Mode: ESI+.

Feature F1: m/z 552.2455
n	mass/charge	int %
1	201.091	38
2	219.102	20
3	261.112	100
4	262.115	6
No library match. No confident formula. It comes off at 2.7 min.

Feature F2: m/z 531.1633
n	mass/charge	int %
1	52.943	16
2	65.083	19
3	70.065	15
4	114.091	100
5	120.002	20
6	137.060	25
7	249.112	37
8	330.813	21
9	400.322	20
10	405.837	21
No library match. No confident formula. Fragments with one fitting formula: 137.060 C8H9O2+, 114.091 C6H12NO+, 70.065 C4H8N+. Possible markers: 70.065 (proline immonium). It comes off at 2.2 min.

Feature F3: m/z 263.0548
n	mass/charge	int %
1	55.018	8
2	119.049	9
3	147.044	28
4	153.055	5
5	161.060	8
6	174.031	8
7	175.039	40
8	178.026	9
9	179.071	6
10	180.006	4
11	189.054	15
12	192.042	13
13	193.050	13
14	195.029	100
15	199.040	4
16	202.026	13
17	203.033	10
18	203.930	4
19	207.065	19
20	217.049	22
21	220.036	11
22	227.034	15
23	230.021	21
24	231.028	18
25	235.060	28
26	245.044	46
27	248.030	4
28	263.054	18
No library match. No confident formula. Fragments with one fitting formula: 55.018 C3H3O+. It comes off at 1.7 min.

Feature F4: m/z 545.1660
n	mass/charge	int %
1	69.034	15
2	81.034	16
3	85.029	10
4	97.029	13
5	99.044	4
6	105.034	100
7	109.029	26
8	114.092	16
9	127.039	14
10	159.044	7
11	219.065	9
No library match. No confident formula. Fragments with one fitting formula: 127.039 C6H7O3+, 114.092 C6H12NO+, 109.029 C6H5O2+, 97.029 C5H5O2+, 85.029 C4H5O2+, 81.034 C5H5O+. It comes off at 2.8 min.

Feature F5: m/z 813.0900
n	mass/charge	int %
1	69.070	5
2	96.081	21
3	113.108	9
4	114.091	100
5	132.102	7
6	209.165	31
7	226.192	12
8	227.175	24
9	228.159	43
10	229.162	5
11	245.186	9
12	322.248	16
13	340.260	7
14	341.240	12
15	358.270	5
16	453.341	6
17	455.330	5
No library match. No confident formula. Fragments with one fitting formula: 132.102 C6H14NO2+, 114.091 C6H12NO+, 113.108 C6H13N2+, 96.081 C6H10N+, 69.070 C5H9+. It comes off at 2.6 min.

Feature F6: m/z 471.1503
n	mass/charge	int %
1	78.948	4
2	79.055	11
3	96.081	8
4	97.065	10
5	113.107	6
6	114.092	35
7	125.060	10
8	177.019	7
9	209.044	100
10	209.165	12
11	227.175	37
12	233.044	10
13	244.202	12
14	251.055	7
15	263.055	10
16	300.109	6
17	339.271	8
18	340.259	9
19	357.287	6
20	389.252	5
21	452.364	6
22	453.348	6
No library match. No confident formula. Fragments with one fitting formula: 125.060 C7H9O2+, 114.092 C6H12NO+, 113.107 C6H13N2+, 97.065 C6H9O+, 96.081 C6H10N+, 79.055 C6H7+. It comes off at 1.6 min.

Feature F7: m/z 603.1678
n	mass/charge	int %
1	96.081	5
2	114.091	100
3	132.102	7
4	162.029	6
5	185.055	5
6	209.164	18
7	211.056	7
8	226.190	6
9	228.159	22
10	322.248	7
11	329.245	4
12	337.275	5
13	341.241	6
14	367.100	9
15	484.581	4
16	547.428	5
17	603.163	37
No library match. No confident formula. Fragments with one fitting formula: 132.102 C6H14NO2+, 114.091 C6H12NO+, 96.081 C6H10N+. It comes off at 2.7 min.

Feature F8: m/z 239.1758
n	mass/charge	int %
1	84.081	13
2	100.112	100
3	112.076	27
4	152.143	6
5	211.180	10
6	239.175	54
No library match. No confident formula. Fragments with one fitting formula: 152.143 C10H18N+, 112.076 C6H10NO+, 100.112 C6H14N+, 84.081 C5H10N+. It comes off at 2.7 min.

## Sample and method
Organism: Euphorbiaceae
Instrument: Q-Exactive Plus
Preparation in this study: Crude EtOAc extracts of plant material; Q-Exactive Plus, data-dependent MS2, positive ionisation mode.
Run details: extract: ethyl acetate; method: Q-Exactive Plus, ddMS2, positive mode; setting: New Caledonia; material: plant crude extract
Study: New Caledonian Euphorbiaceae part1
Keywords: euphorbiaceae, new-caledonia
